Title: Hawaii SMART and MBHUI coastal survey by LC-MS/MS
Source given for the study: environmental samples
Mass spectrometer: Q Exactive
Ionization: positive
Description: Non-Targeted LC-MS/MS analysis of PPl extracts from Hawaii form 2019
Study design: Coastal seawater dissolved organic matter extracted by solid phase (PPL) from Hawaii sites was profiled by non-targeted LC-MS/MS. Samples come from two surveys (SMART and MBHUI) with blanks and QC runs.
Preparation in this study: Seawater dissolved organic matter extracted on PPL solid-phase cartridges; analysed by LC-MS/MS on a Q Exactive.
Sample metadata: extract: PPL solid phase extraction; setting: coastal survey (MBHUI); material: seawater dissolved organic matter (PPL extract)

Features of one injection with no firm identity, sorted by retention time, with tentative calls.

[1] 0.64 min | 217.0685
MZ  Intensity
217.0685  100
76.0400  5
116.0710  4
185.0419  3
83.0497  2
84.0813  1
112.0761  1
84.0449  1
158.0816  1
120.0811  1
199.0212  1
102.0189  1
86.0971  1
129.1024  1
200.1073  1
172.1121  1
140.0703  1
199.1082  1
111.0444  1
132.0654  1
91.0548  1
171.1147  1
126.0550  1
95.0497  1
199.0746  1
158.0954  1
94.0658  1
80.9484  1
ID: Likely inorganic or metal-containing ion. This scan alone may not settle the call.

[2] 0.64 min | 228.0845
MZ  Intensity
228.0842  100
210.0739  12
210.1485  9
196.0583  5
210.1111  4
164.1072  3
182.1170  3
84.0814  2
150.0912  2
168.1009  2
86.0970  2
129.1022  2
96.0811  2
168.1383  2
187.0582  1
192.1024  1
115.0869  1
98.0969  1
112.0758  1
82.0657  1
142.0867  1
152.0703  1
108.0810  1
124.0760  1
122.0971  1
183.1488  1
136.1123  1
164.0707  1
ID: Likely formula C8H15NO5 ([M+Na]+, ion C8H15NNaO5+).
Peaks:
  82.0657: C5H8N+
  84.0814: C5H10N+
  86.0970: C5H12N+
  96.0811: C6H10N+
  98.0969: C6H12N+
  108.0810: C7H10N+
  112.0758: C6H10NO+
  124.0760: C7H10NO+
  142.0867: C7H12NO2+ (CH3NaO3 lost)
  152.0703: C8H10NO2+ (H5NaO3 lost)
  187.0582: C6H12NaO5+ (C2H3N lost)
  196.0583: C7H11NNaO4+ (CH4O lost)
  210.0739: C8H13NNaO4+ (H2O lost)
  228.0842: C8H15NNaO5+ (precursor)

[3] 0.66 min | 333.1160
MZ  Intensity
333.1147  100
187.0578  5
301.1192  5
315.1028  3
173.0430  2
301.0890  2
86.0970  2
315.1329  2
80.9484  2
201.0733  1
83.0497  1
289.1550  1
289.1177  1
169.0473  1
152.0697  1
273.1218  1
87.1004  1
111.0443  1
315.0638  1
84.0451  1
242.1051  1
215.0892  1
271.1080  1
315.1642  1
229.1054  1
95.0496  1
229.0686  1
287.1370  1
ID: Likely calcium adduct ion: CaC12H25N2O4S+.

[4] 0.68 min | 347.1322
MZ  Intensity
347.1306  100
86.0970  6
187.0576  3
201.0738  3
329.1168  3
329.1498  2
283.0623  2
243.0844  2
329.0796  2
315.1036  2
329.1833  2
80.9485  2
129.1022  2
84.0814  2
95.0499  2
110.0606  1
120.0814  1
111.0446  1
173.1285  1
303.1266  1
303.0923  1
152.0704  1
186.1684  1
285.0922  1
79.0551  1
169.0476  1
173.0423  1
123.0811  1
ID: Low-mass fragments fit 129.1022 C6H13N2O+, 123.0811 C8H11O+, 120.0814 C8H10N+, 111.0446 C6H7O2+, 110.0606 C6H8NO+, 95.0499 C6H7O+, 86.0970 C5H12N+, 84.0814 C5H10N+. No formula scored well. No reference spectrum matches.

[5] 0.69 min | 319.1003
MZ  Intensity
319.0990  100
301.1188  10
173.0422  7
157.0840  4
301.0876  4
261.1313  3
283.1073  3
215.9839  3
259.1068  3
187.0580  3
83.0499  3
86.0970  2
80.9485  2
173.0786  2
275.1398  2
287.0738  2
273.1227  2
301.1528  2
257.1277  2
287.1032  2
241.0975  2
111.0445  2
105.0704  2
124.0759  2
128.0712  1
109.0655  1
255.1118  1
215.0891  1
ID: Likely calcium adduct ion: CaC11H23N2O4S+.

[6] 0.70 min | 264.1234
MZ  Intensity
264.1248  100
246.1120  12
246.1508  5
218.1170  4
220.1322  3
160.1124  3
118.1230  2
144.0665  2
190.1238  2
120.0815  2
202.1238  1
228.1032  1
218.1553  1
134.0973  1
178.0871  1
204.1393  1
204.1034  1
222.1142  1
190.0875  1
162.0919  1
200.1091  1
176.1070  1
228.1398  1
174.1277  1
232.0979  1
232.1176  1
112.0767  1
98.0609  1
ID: Composition C14H18NO4+; not identified further.

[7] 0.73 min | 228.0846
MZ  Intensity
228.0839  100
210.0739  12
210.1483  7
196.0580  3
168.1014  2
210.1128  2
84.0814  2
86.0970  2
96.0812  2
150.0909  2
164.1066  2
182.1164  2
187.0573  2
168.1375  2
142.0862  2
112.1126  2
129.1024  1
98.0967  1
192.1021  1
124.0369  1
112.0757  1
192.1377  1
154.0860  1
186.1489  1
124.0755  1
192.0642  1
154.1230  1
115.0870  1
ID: Likely formula C8H15NO5 ([M+Na]+, ion C8H15NNaO5+).
Peaks:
  84.0814: C5H10N+
  86.0970: C5H12N+
  96.0812: C6H10N+
  98.0967: C6H12N+
  112.0757: C6H10NO+
  124.0369: C4H7NNaO2+
  124.0755: C7H10NO+
  142.0862: C7H12NO2+ (CH3NaO3 lost)
  154.0860: C8H12NO2+ (H3NaO3 lost)
  187.0573: C6H12NaO5+ (C2H3N lost)
  196.0580: C7H11NNaO4+ (CH4O lost)
  210.0739: C8H13NNaO4+ (H2O lost)
  228.0839: C8H15NNaO5+ (precursor)

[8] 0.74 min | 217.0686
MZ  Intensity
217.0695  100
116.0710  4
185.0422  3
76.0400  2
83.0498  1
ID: Best ion formula, uncertain: C7H14NaO6+. This scan alone may not settle the call.

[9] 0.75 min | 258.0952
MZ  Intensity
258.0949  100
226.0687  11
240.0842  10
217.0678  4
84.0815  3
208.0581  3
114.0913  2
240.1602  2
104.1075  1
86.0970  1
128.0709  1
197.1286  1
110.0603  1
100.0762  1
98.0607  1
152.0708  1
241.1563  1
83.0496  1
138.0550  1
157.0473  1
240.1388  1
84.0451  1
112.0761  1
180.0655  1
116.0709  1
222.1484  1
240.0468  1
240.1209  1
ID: Mass differences fit CH4O to 226.0687. Low-mass fragments fit 128.0709 C6H10NO2+, 116.0709 C5H10NO2+, 114.0913 C6H12NO+, 112.0761 C6H10NO+, 104.1075 C5H14NO+, 100.0762 C5H10NO+, 98.0607 C5H8NO+, 86.0970 C5H12N+, 84.0815 C5H10N+, 84.0451 C4H6NO+, 83.0496 C5H7O+. No formula scored well. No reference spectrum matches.

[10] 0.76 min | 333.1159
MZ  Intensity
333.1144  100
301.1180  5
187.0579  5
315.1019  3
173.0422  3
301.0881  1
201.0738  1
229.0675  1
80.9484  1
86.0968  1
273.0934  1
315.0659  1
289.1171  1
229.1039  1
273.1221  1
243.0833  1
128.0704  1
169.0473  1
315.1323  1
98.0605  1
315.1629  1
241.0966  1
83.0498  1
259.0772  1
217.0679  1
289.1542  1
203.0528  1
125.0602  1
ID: Likely calcium adduct ion: CaC12H25N2O4S+.

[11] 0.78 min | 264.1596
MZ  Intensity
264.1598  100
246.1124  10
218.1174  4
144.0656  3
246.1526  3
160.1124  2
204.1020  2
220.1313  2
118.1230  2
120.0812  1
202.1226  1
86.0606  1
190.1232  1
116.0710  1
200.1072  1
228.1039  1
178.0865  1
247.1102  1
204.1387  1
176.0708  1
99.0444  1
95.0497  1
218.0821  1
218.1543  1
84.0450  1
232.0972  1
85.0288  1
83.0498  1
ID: Composition C15H22NO3+; not identified further.
Peaks:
  83.0498: C5H7O+
  84.0450: C4H6NO+
  85.0288: C4H5O2+
  86.0606: C4H8NO+
  95.0497: C6H7O+
  99.0444: C5H7O2+
  116.0710: C5H10NO2+
  118.1230: C6H16NO+
  120.0812: C8H10N+
  144.0656: C6H10NO3+
  160.1124: C11H14N+
  176.0708: C10H10NO2+ (C5H12O lost)
  178.0865: C10H12NO2+ (C5H10O lost)
  190.1232: C12H16NO+ (C3H6O2 lost)
  200.1072: C13H14NO+ (C2H8O2 lost)
  202.1226: C13H16NO+ (C2H6O2 lost)
  204.1020: C12H14NO2+ (C3H8O lost)
  204.1387: C13H18NO+ (C2H4O2 lost)
  218.1174: C13H16NO2+ (C2H6O lost)
  218.1543: C14H20NO+ (CH2O2 lost)
  264.1598: C15H22NO3+ (precursor)

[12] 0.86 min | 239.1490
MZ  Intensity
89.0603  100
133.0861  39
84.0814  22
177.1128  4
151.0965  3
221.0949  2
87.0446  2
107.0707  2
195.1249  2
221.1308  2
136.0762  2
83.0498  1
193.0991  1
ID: Low-mass fragments fit 133.0861 C6H13O3+, 89.0603 C4H9O2+, 84.0814 C5H10N+. No formula scored well. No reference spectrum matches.

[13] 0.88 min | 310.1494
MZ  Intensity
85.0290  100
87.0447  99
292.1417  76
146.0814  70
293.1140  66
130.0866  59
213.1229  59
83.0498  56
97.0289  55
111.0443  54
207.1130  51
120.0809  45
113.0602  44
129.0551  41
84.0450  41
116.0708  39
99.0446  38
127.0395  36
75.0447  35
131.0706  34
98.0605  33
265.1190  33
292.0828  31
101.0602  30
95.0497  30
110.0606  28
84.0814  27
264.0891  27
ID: Best ion formula, uncertain: C12H24NO8+. Another ion of the same compound would help confirm this.
Peaks:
  75.0447: C3H7O2+
  83.0498: C5H7O+
  84.0450: C4H6NO+
  84.0814: C5H10N+
  85.0290: C4H5O2+
  87.0447: C4H7O2+
  95.0497: C6H7O+
  97.0289: C5H5O2+
  98.0605: C5H8NO+
  99.0446: C5H7O2+
  101.0602: C5H9O2+
  110.0606: C6H8NO+
  111.0443: C6H7O2+
  113.0602: C6H9O2+
  116.0708: C5H10NO2+
  120.0809: C8H10N+
  127.0395: C6H7O3+
  129.0551: C6H9O3+
  130.0866: C6H12NO2+
  131.0706: C6H11O3+
  146.0814: C6H12NO3+

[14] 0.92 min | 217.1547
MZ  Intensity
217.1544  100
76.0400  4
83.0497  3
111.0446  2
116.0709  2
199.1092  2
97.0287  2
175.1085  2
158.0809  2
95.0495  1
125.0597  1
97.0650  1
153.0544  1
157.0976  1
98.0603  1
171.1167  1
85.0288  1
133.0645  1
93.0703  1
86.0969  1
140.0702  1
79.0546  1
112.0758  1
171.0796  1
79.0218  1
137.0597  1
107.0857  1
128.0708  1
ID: Best ion formula, uncertain: C10H21N2O3+. The call may need more than this one scan.
Peaks:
  76.0400: C2H6NO2+
  79.0546: C6H7+
  83.0497: C5H7O+
  85.0288: C4H5O2+
  86.0969: C5H12N+
  93.0703: C7H9+
  95.0495: C6H7O+
  97.0287: C5H5O2+
  97.0650: C6H9O+
  98.0603: C5H8NO+
  107.0857: C8H11+
  111.0446: C6H7O2+
  112.0758: C6H10NO+
  116.0709: C5H10NO2+
  125.0597: C7H9O2+ (C3H12N2O lost)
  128.0708: C6H10NO2+ (C4H11NO lost)
  140.0702: C7H10NO2+ (C3H11NO lost)
  157.0976: C7H13N2O2+ (C3H8O lost)
  158.0809: C7H12NO3+ (C3H9N lost)
  175.1085: C7H15N2O3+ (C3H6 lost)
  217.1544: C10H21N2O3+ (precursor)

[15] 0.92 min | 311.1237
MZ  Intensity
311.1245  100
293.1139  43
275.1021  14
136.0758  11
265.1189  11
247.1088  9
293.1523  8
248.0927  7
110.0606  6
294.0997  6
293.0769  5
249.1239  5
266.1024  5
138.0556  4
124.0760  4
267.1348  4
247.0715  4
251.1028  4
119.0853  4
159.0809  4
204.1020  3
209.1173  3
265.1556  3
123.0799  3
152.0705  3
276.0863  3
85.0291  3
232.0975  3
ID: Likely formula C14H18N2O6 ([M+H]+, ion C14H19N2O6+).
Peaks:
  85.0291: C4H5O2+
  110.0606: C6H8NO+
  119.0853: C9H11+
  123.0799: C8H11O+
  124.0760: C7H10NO+
  136.0758: C8H10NO+
  138.0556: C7H8NO2+
  152.0705: C8H10NO2+
  159.0809: C11H11O+
  204.1020: C12H14NO2+
  209.1173: C12H17O3+
  232.0975: C13H14NO3+ (CH5NO3 lost)
  247.0715: C12H11N2O4+ (C2H8O2 lost)
  247.1088: C13H15N2O3+ (CH2O2 + H2O lost)
  248.0927: C13H14NO4+ (CH5NO2 lost)
  249.1239: C13H17N2O3+ (CH2O3 lost)
  251.1028: C12H15N2O4+ (C2H4O2 lost)
  265.1189: C13H17N2O4+ (CH2O2 lost)
  266.1024: C13H16NO5+ (CH3NO lost)
  267.1348: C13H19N2O4+ (CO2 lost)
  293.1139: C14H17N2O5+ (H2O lost)
  311.1245: C14H19N2O6+ (precursor)

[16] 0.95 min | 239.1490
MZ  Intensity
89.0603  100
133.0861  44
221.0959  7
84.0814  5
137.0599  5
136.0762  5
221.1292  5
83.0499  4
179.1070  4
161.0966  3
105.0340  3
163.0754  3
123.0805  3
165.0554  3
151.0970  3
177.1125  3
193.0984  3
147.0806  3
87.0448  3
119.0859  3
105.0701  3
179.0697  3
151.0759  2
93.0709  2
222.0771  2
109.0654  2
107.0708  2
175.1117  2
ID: [M+H]+ of C10H22O6, probably pentaethylene glycol, OCCOCCOCCOCCOCCO.
Candidates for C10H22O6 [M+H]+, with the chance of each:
  pentaethylene glycol, OCCOCCOCCOCCOCCO 79%
  other 21%
Peaks:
  89.0603: C4H9O2+
  133.0861: C6H13O3+
  137.0599: C8H9O2+

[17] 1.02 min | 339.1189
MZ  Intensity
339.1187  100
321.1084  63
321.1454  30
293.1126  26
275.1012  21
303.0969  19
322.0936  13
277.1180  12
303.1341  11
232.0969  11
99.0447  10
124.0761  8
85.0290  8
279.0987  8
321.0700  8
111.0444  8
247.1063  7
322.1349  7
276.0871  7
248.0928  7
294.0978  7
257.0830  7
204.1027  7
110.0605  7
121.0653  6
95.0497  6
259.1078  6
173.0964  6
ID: Likely formula C15H18N2O7 ([M+H]+, ion C15H19N2O7+).
Peaks:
  85.0290: C4H5O2+
  95.0497: C6H7O+
  99.0447: C5H7O2+
  110.0605: C6H8NO+
  111.0444: C6H7O2+
  121.0653: C8H9O+
  124.0761: C7H10NO+
  173.0964: C12H13O+
  204.1027: C12H14NO2+
  232.0969: C13H14NO3+
  248.0928: C13H14NO4+ (C2H5NO3 lost)
  259.1078: C14H15N2O3+ (CH4O4 lost)
  275.1012: C11H17NO7+•
  276.0871: C14H14NO5+ (CH5NO2 lost)
  279.0987: C13H15N2O5+ (C2H4O2 lost)
  294.0978: C14H16NO6+ (CH3NO lost)
  321.1084: C15H17N2O6+ (H2O lost)
  322.0936: C15H16NO7+ (NH3 lost)
  339.1187: C15H19N2O7+ (precursor)

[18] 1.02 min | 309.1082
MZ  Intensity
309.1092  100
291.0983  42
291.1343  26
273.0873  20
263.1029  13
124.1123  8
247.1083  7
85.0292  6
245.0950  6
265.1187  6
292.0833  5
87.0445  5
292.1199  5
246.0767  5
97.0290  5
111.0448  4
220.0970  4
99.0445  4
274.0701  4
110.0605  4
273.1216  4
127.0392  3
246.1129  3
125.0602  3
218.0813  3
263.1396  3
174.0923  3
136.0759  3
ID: Likely formula C14H16N2O6 ([M+H]+, ion C14H17N2O6+).
Peaks:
  85.0292: C4H5O2+
  87.0445: C4H7O2+
  97.0290: C5H5O2+
  99.0445: C5H7O2+
  110.0605: C6H8NO+
  111.0448: C6H7O2+
  124.1123: C8H14N+
  125.0602: C7H9O2+
  127.0392: C6H7O3+
  136.0759: C8H10NO+
  174.0923: C11H12NO+
  218.0813: C12H12NO3+ (C2H5NO3 lost)
  220.0970: C12H14NO3+ (C2H3NO3 lost)
  246.0767: C13H12NO4+ (CH5NO2 lost)
  247.1083: C13H15N2O3+ (CH2O3 lost)
  263.1029: C13H15N2O4+ (CH2O2 lost)
  265.1187: C13H17N2O4+ (CO2 lost)
  273.0873: C14H13N2O4+ (2 H2O lost)
  291.0983: C14H15N2O5+ (H2O lost)
  292.0833: C14H14NO6+ (NH3 lost)
  309.1092: C14H17N2O6+ (precursor)

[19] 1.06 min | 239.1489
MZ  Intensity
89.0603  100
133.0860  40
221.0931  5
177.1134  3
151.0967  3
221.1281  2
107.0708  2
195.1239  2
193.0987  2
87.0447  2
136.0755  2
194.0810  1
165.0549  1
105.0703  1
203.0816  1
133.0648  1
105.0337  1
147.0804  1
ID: [M+H]+ of C10H22O6, probably pentaethylene glycol, OCCOCCOCCOCCOCCO.
Candidates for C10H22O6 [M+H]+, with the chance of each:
  pentaethylene glycol, OCCOCCOCCOCCOCCO 84%
  other 16%
Peaks:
  89.0603: C4H9O2+
  133.0860: C6H13O3+
